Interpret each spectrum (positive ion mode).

add_spectrum(SpectrumId="S1", Precursor=635.3411, Charge="1+", mz_values=np.array([70.0655, 71.0688, 72.0810, 84.0809, 86.0966, 101.0712, 102.0551, 110.0716, 116.0710, 120.0812, 126.0553, 129.1027, 136.0764, 159.1130, 183.1498, 195.1138, 199.1086, 201.1242, 215.1387, 217.1186, 218.1219, 296.1605, 314.1714, 315.1751, 391.2347, 427.2555]), intensity_values=np.array([100, 3, 6, 2, 51, 3, 3, 6, 2, 13, 7, 3, 7, 3, 3, 5, 3, 2, 2, 38, 3, 6, 72, 14, 2, 7]), ion=["C4H8N+", "", "C4H10N+", "", "C5H12N+", "", "", "C5H8N3+", "", "C8H10N+", "C6H8NO2+", "", "C8H10NO+", "", "", "C10H15N2O2+", "", "", "", "C9H17N2O4+", "", "C14H22N3O4+", "C14H24N3O5+", "", "", "C20H35N4O6+"])
Interpretation: Likely formula C30H46N6O9 ([M+H]+, ion C30H47N6O9+). Retention 2.3 min.
Ranked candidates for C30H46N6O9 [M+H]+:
  CC(C)CC(NC(=O)C1CCCN1C(=O)C1CCC(=O)N1)C(=O)N1CCCC1C(=O)N1CCCC1C(=O)NC(C(=O)O)C(C)O (in silico): 12%
  something else: 88%

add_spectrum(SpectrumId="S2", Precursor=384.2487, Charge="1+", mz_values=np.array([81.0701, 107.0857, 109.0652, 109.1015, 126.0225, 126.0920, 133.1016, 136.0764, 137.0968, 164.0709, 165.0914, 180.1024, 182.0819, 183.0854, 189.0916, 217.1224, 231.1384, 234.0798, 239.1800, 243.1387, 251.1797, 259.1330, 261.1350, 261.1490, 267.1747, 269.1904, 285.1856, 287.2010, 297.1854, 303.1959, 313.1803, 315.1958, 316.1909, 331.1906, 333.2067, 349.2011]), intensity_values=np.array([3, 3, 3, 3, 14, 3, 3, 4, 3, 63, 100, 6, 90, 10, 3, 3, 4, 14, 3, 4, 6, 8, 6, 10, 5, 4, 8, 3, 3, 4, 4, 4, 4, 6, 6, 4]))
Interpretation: Ranked ion formulas (unconfirmed): C19H34N3O5+ (score 0.09, explains 83%). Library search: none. Retention 2.9 min.

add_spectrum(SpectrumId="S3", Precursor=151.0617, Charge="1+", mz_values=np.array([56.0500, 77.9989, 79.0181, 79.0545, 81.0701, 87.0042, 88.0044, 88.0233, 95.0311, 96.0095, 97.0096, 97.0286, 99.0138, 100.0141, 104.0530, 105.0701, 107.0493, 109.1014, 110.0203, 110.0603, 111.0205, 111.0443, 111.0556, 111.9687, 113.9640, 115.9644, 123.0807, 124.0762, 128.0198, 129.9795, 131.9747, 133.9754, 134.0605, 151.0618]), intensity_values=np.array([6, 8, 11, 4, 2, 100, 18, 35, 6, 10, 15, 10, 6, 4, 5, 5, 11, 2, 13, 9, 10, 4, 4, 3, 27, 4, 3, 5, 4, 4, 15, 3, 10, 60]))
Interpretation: Ion formula probably C5H12NO2S+. What was isolated is the M+1 isotope of that ion. Retention 3.1 min.

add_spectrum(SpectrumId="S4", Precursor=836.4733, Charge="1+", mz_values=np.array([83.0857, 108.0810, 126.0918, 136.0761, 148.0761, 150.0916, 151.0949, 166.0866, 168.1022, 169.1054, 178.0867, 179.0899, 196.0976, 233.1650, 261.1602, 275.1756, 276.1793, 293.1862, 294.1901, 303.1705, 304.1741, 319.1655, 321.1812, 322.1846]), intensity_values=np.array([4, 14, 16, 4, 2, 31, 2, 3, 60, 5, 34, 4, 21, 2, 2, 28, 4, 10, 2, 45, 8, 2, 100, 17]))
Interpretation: Low-mass fragments fit 150.0916 C9H12NO+, 126.0918 C7H12NO+, 108.0810 C7H10N+. No confident formula. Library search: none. Retention 3.1 min.

add_spectrum(SpectrumId="S5", Precursor=506.2926, Charge="1+", mz_values=np.array([67.0546, 81.0701, 83.0856, 93.0700, 95.0857, 97.1012, 105.0702, 107.0858, 109.1015, 119.0859, 121.1016, 123.1173, 126.0224, 133.1018, 135.1173, 145.1016, 147.1174, 148.0043, 149.1329, 159.1169, 161.1327, 163.1483, 173.1330, 175.1487, 187.1486, 189.1644, 201.1646, 203.1797, 215.1797, 229.1960, 243.2109, 250.1109, 381.3155, 466.2990, 488.2807, 489.2833]), intensity_values=np.array([7, 18, 7, 9, 22, 6, 6, 15, 17, 10, 15, 8, 63, 16, 15, 9, 16, 100, 16, 12, 20, 8, 9, 14, 6, 11, 22, 7, 23, 6, 5, 8, 13, 10, 31, 11]), ion=["C5H7+", "C6H9+", "C6H11+", "C7H9+", "C7H11+", "C7H13+", "C8H9+", "C8H11+", "C8H13+", "C9H11+", "C9H13+", "C9H15+", "C2H8NO3S+", "C10H13+", "C10H15+", "C11H13+", "C11H15+", "C2H7NNaO3S+", "C11H17+", "C12H15+", "C12H17+", "C12H19+", "C13H17+", "C13H19+", "C14H19+", "C14H21+", "C15H21+", "C15H23+", "C16H23+", "C17H25+", "C18H27+", "C10H20NO4S+", "C25H42NaO+", "", "C26H43NNaO4S+", ""])
Interpretation: [M+Na]+ of C26H45NO5S; probably Taurolithocholic acid, CC(CCC(=O)NCCS(=O)(=O)O)C1CCC2C3CCC4CC(O)CCC4(C)C3CCC12C or a near isomer. Retention 4.5 min.

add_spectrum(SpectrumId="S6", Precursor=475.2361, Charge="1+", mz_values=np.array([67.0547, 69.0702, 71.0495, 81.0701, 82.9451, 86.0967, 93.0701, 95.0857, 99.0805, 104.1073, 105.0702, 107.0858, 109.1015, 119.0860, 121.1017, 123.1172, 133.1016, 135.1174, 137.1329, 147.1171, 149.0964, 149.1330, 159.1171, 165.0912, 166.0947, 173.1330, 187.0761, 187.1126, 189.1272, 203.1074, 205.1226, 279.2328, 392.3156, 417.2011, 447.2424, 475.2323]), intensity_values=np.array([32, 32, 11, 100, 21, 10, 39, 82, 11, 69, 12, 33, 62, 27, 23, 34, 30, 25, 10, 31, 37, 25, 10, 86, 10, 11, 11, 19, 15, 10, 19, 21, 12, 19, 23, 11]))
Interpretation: Mass differences fit CO to 447.2424. Low-mass fragments fit 173.1330 C13H17+, 159.1171 C12H15+, 149.1330 C11H17+, 149.0964 C10H13O+, 147.1171 C11H15+, 137.1329 C10H17+, 135.1174 C10H15+, 133.1016 C10H13+, 123.1172 C9H15+, 121.1017 C9H13+, 119.0860 C9H11+, 109.1015 C8H13+, 107.0858 C8H11+, 105.0702 C8H9+, 104.1073 C5H14NO+, 95.0857 C7H11+, 93.0701 C7H9+, 86.0967 C5H12N+, 81.0701 C6H9+, 71.0495 C4H7O+, 69.0702 C5H9+, 67.0547 C5H7+. No confident formula. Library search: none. Retention 4.6 min.

add_spectrum(SpectrumId="S7", Precursor=327.1595, Charge="1+", mz_values=np.array([81.0701, 83.0857, 91.0543, 93.0699, 95.0857, 105.0702, 107.0858, 109.1015, 119.0860, 121.1017, 133.1019, 135.1174, 145.1019, 147.1174, 149.1327, 159.1170, 161.1327, 163.1483, 175.1485, 199.1491, 201.1646, 211.1126, 213.1642, 215.1797, 227.1794, 239.1069, 268.1209, 281.1539, 282.1569, 283.1702, 298.1307, 299.1646, 300.1677, 309.2579, 310.2611, 327.1594]), intensity_values=np.array([19, 11, 11, 13, 24, 14, 20, 14, 19, 14, 15, 13, 16, 30, 19, 13, 41, 12, 12, 19, 51, 11, 17, 48, 18, 23, 10, 56, 15, 18, 17, 100, 34, 89, 27, 48]), ion=["C6H9+", "C6H11+", "C7H7+", "C7H9+", "C7H11+", "C8H9+", "C8H11+", "C8H13+", "C9H11+", "C9H13+", "C10H13+", "C10H15+", "C11H13+", "C11H15+", "C11H17+", "C12H15+", "C12H17+", "C12H19+", "C13H19+", "C15H19+", "", "C15H15O+", "C16H21+", "", "C17H23+", "C16H15O2+", "", "C19H21O2+", "", "C19H23O2+", "", "C19H23O3+", "", "", "", "C20H23O4+ precursor"])
Interpretation: Composition C20H23O4+; not identified further. This scan alone may not settle the call. Retention 4.7 min.
Ranked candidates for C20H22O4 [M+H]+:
  triptonolide, CC(C)c1ccc2c(c1O)C(=O)CC1C3=C(CCC21C)C(=O)OC3: 25%
  CC(C)c1cc2c(cc1O)C1(C)CCCC3(C)C(=O)OC(=C31)C2=O: 10%
  CC(C)c1ccc2c(c1O)C(=O)CC1C3=C(CCC21C)COC3=O: 6%
  Triptoquinonide, CC(C)C1=CC(=O)C2=C(CCC3C4=C(CCC23C)C(=O)OC4)C1=O: 3%
  something else: 56%

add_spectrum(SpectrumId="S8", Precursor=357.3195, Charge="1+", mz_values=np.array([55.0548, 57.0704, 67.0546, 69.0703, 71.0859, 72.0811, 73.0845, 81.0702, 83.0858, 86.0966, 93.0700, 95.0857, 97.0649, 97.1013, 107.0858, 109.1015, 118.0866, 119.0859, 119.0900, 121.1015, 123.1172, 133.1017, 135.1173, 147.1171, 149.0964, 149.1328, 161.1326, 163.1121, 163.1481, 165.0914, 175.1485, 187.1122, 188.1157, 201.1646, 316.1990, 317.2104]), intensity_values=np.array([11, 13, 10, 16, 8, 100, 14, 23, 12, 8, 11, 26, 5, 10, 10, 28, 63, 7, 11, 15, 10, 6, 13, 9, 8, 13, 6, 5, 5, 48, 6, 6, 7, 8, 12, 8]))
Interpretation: Likely formula C21H41NO3 ([M+H]+, ion C21H42NO3+). What was isolated is the M+1 isotope of that ion. Retention 5.7 min.

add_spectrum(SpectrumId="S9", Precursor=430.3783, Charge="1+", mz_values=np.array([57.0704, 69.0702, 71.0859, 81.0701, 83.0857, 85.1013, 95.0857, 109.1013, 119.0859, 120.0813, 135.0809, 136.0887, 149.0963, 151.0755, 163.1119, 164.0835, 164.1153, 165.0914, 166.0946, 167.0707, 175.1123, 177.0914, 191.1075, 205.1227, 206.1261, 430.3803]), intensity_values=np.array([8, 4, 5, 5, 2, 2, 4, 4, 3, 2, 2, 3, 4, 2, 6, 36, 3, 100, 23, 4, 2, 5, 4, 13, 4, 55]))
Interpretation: Low-mass fragments fit 57.0704 C4H9+. No confident formula. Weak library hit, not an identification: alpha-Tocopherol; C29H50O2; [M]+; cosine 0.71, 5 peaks. Retention 6.0 min.

add_spectrum(SpectrumId="S10", Precursor=780.7483, Charge="1+", mz_values=np.array([55.0547, 57.0340, 57.0704, 59.0496, 60.0449, 67.0547, 69.0702, 70.0654, 71.0859, 81.0701, 83.0857, 85.1013, 87.0442, 95.0857, 97.1014, 109.1015, 111.1170, 117.0913, 121.1015, 123.1172, 135.1173, 237.2216, 254.2482, 254.2847, 255.2519, 266.2846, 267.2883, 284.2952, 285.2985, 302.3058, 502.4986, 520.5109, 521.5145, 538.5217, 539.5256, 556.5302]), intensity_values=np.array([8, 5, 7, 25, 27, 14, 20, 7, 6, 25, 24, 4, 4, 28, 19, 12, 5, 5, 6, 8, 6, 12, 26, 6, 4, 42, 8, 53, 11, 7, 9, 100, 35, 44, 18, 4]), ion=["C4H7+", "C3H5O+", "C4H9+", "C3H7O+", "C2H6NO+", "C5H7+", "C5H9+", "C4H8N+", "C5H11+", "C6H9+", "C6H11+", "C6H13+", "C4H7O2+", "C7H11+", "C7H13+", "C8H13+", "C8H15+", "C6H13O2+", "C9H13+", "C9H15+", "C10H15+", "C16H29O+", "C16H32NO+", "C17H36N+", "", "C18H36N+", "", "C18H38NO+", "", "C18H40NO2+", "", "C34H66NO2+", "", "C34H68NO3+", "", "C34H70NO4+"])
Interpretation: Tentatively CCCCCCCCCCCCCCCC(O)C(CO)NC(=O)CC(CCCCCCCCCCCCC)OC(=O)CCCCCCCCCCCCCC or a related isomer (C49H97NO5, [M+H]+). Retention 6.6 min.
Ranked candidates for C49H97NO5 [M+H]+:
  CCCCCCCCCCCCCCCC(O)C(CO)NC(=O)CC(CCCCCCCCCCCCC)OC(=O)CCCCCCCCCCCCCC: 41%
  something else: 59%

add_spectrum(SpectrumId="S11", Precursor=456.3480, Charge="1+", mz_values=np.array([57.0704, 69.0703, 71.0859, 74.0240, 81.0701, 83.0857, 93.0701, 95.0856, 105.0702, 107.0857, 109.1015, 113.0000, 119.0859, 121.1015, 123.1173, 131.0860, 133.1017, 135.1174, 137.1329, 145.1016, 147.1173, 149.1328, 159.1170, 161.1328, 169.0264, 173.1328, 184.1338, 213.1645, 253.1956, 313.2739, 314.2775, 407.2556, 415.2221, 438.3373, 440.3528, 456.3477]), intensity_values=np.array([16, 35, 10, 16, 31, 17, 18, 37, 11, 26, 37, 32, 10, 18, 15, 13, 24, 16, 12, 14, 18, 14, 18, 19, 100, 14, 15, 11, 15, 61, 11, 13, 24, 17, 14, 94]), ion=["C4H9+", "C5H9+", "C5H11+", "C2H4NO2+", "C6H9+", "C6H11+", "C7H9+", "C7H11+", "C8H9+", "C8H11+", "C8H13+", "", "C9H11+", "C9H13+", "C9H15+", "C10H11+", "C10H13+", "C10H15+", "C10H17+", "C11H13+", "C11H15+", "C11H17+", "C12H15+", "C12H17+", "", "C13H17+", "C10H18NO2+", "C16H21+", "C19H25+", "C19H37O3+", "", "", "", "C29H44NO2+", "", "C29H46NO3+ precursor"])
Interpretation: Composition C29H46NO3+; not identified further. Retention 6.7 min.

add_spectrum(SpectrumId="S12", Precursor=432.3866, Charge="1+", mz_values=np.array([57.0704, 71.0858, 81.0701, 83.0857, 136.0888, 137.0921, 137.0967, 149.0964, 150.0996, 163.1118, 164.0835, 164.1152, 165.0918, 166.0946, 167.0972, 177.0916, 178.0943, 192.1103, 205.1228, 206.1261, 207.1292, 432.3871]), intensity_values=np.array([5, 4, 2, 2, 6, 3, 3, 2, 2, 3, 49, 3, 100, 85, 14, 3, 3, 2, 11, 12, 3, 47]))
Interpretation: Low-mass fragments fit 165.0918 C10H13O2+, 57.0704 C4H9+. No confident formula. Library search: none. Retention 6.9 min.

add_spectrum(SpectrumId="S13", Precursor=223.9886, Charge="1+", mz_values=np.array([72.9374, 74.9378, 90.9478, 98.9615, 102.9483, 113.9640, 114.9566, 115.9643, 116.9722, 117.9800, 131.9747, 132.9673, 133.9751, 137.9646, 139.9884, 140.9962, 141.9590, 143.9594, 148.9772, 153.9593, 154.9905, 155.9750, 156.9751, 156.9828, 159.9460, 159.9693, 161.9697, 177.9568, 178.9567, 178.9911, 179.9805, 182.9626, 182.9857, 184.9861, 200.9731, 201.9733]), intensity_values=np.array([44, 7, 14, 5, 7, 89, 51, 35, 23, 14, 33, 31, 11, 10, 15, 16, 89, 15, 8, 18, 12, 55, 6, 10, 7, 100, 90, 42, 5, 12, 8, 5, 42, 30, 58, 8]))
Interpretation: Reads as inorganic or metal-containing ion. Retention 7.2 min.

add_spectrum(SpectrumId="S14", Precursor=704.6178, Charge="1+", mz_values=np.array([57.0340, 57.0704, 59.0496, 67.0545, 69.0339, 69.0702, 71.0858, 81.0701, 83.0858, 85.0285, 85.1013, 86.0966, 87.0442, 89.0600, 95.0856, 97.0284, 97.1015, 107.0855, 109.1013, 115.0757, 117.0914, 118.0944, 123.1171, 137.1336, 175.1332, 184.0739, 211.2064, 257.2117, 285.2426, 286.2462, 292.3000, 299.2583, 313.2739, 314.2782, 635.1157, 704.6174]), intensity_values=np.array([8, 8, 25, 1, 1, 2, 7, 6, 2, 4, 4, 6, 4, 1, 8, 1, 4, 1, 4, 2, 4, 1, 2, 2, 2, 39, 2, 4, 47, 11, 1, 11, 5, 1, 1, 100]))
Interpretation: Low-mass fragments fit 117.0914 C6H13O2+, 109.1013 C8H13+, 97.1015 C7H13+, 95.0856 C7H11+, 87.0442 C4H7O2+, 86.0966 C5H12N+, 85.1013 C6H13+, 85.0285 C4H5O2+, 83.0858 C6H11+, 81.0701 C6H9+, 71.0858 C5H11+, 59.0496 C3H7O+, 57.0704 C4H9+, 57.0340 C3H5O+. No confident formula. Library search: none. Retention 7.3 min.

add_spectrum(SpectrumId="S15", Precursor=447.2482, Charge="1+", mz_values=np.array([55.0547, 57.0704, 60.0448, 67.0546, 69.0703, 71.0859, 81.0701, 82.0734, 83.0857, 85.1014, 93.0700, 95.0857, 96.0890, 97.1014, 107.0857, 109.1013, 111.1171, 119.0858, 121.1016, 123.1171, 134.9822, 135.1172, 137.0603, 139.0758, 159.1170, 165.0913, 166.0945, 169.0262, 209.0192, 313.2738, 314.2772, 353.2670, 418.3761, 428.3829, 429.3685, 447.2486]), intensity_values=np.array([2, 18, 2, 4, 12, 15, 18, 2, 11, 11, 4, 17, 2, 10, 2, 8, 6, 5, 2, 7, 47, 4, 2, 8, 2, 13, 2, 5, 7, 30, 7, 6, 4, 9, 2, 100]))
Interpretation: Low-mass fragments fit 135.1172 C10H15+, 123.1171 C9H15+, 121.1016 C9H13+, 119.0858 C9H11+, 111.1171 C8H15+, 109.1013 C8H13+, 97.1014 C7H13+, 95.0857 C7H11+, 93.0700 C7H9+, 85.1014 C6H13+, 83.0857 C6H11+, 81.0701 C6H9+, 71.0859 C5H11+, 69.0703 C5H9+, 67.0546 C5H7+, 60.0448 C2H6NO+, 57.0704 C4H9+. Ranked ion formulas (unconfirmed): C20H41NaO7P+ (score 0.20, explains 92%). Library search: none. Retention 7.3 min.

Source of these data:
Organism or sample type: Mus musculus
Mass spectrometer: Q-Exactive
Preparation in this study: Fecal pellets extracted in 50:50 methanol-water, dried, resuspended; Vanquish UPLC with C18 Kinetex column, Q Exactive, water/acetonitrile with 0.1% formic acid.
Study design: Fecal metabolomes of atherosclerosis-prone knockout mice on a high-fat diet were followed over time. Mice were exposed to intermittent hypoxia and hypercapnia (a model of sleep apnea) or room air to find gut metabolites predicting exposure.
Material: feces
Dataset: assorted dataset
Repository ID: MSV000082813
